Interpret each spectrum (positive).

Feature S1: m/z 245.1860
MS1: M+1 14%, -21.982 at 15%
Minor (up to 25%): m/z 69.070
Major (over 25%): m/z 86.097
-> Tentatively H-Leu-Ile-OH, CCC(C)C(NC(=O)C(N)CC(C)C)C(=O)O or a related isomer (C12H24N2O3, [M+H]+). Likely class: Carboxylic acids and derivatives. RT 6.4 min. Collision energy 35.
Annotated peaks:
69.070 = C5H9+
86.097 = C5H12N+

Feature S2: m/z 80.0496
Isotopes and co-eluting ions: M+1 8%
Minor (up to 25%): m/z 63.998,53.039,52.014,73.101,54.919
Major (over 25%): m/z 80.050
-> Ion formula probably C5H6N+. Possibly formed in the source. RT 6.4 min. Collision energy 35.

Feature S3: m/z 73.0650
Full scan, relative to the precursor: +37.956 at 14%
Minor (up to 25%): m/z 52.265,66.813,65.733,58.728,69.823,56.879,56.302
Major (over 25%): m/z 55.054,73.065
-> Composition C4H9O+; not identified further. This scan alone may not settle the call. Some main peaks are unassigned, so the spectrum may be mixed. RT 6.4 min. Collision energy 35.

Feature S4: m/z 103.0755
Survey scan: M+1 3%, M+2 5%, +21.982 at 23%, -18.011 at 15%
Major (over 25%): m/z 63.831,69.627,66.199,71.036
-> Ion formula probably C5H11O2+. This scan alone may not settle the call. Some main peaks are unassigned, so the spectrum may be mixed. RT 6.4 min. Collision energy 35.

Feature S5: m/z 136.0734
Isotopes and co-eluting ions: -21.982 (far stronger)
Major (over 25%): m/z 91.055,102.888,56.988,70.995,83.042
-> Composition C6H11NNaO+; not identified further. Another ion of the same compound would help confirm this. RT 6.4 min. Collision energy 35.

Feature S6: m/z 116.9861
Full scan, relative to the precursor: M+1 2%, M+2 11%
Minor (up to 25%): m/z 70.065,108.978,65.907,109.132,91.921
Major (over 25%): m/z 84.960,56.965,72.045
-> Likely inorganic or metal-containing ion. This scan alone may not settle the call. RT 6.4 min. Collision energy 35.

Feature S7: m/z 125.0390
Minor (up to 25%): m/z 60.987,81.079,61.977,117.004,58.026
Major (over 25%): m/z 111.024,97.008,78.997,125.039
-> Reads as aluminium adduct ion (AlC2H10O4+). RT 6.4 min. Collision energy 35.

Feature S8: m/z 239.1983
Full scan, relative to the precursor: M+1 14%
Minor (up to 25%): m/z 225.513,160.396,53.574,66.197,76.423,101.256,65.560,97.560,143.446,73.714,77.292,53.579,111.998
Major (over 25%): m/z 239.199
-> Ion formula probably C13H28NaO2+. Another ion of the same compound would help confirm this. RT 6.4 min. Collision energy 35.

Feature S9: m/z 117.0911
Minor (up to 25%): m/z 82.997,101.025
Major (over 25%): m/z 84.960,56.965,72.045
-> Ion C6H13O2+, likely [M+H]+ of C6H12O2; structure open. Some main peaks are unassigned, so the spectrum may be mixed. The spectrum may be mixed. RT 6.4 min. Collision energy 35.

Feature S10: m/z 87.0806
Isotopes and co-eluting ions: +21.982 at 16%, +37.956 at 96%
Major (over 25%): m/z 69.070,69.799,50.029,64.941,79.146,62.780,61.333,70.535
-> Ion C5H11O+, likely [M+H]+ of C5H10O; structure open. Some main peaks are unassigned, so the spectrum may be mixed. RT 6.4 min. Collision energy 35.

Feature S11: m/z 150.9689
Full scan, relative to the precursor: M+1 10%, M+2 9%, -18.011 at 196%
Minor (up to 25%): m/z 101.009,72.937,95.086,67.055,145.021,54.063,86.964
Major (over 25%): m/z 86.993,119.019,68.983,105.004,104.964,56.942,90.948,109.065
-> Reads as iron adduct ion (FeC2H7O4+). RT 6.4 min. Collision energy 35.

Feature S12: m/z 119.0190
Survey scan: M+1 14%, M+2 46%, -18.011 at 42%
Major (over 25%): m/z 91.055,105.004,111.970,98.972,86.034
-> Reads as magnesium adduct ion (MgC2H7O4+). This scan alone may not settle the call. RT 6.5 min. Collision energy 35.

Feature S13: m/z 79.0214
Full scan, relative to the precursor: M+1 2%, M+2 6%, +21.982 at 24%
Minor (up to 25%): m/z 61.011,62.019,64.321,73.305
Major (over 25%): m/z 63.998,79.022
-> Best structure, with high confidence: Dimethyl sulfoxide, C[S+](C)[O-] (C2H6OS, [M+H]+). RT 6.5 min. Collision energy 35.
Annotated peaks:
61.011 = C2H5S+ (loss of H2O)
79.022 = C2H7OS+ (precursor)
Structure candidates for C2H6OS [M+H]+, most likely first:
90% Dimethyl sulfoxide, C[S+](C)[O-]
10% something else

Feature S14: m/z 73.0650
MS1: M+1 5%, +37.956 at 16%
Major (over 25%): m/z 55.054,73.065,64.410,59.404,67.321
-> Composition C4H9O+; not identified further. This scan alone may not settle the call. RT 6.5 min. Collision energy 35.
Annotated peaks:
55.054 = C4H7+ (loss of H2O)
73.065 = C4H9O+ (precursor)
Structure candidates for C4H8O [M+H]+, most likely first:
13% 2-methylpropanal, CC(C)C=O
8% Butanone, CCC(C)=O
4% Butanal, CCCC=O
75% something else

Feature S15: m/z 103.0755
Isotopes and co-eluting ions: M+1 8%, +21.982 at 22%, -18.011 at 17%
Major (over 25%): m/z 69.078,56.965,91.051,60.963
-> Ion C5H11O2+, likely [M+H]+ of C5H10O2; structure open. Some main peaks are unassigned, so the spectrum may be mixed. RT 6.5 min. Collision energy 35.

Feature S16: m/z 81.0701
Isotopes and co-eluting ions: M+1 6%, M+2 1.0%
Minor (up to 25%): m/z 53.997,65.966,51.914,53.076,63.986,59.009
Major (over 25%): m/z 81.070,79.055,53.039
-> Composition C6H9+; not identified further. This scan alone may not settle the call. RT 6.5 min. Collision energy 35.

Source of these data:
Species: Vibrio cholerae
Mass spectrometer: Thermo Fusion Orbitrap
Method: rp pos
Strain: N16961 background
Material: bacterial cells
Sample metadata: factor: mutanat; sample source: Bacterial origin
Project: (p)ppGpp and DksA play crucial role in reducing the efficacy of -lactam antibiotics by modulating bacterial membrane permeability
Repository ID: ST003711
